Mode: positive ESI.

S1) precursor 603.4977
(123.116,2) (C9H15+),(238.182,4),(464.433,5),(530.502,19),(603.492,100) (C36H68NaO5+ (precursor))
Interpretation: Tentative composition C36H68NaO5+. RT 7.8 min.

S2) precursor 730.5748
(149.133,1),(265.246,1),(294.323,3),(307.305,2),(308.300,2),(312.318,1),(339.289,46) (C21H39O3+),(364.256,2),(392.294,25),(462.298,2) (C23H45NO6P+),(589.553,16) (C39H73O3+),(712.578,3),(730.571,100) (C41H81NO7P+ (precursor))
Interpretation: A weak lead: PE O-36:2, C41H80NO7P, [M+H]+. RT 7.8 min.

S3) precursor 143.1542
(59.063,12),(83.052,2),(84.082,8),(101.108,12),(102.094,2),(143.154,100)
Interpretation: Likely formula C8H18N2 ([M+H]+, ion C8H19N2+). RT 7.8 min.

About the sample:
Organism: Homo sapiens
Study design: Study of how chronic exercise training and an acute exercise session affect metabolic risk factors and adipose tissue in overweight adults. Adipose tissue was sampled before and one hour after a 1 h exercise session. Pooled plasma, lipid standards and experiment pools serve as controls.
Material: subcutaneous adipose tissue
Method: QTOF positive mode
Treatment: one hour after acute exercise
Project: Metabolomics Workbench ST000777 - GNPS - Metabolic Adaptations to Chronic and Acute Exercise in Overweight Adults (ATX-Study) preliminary data
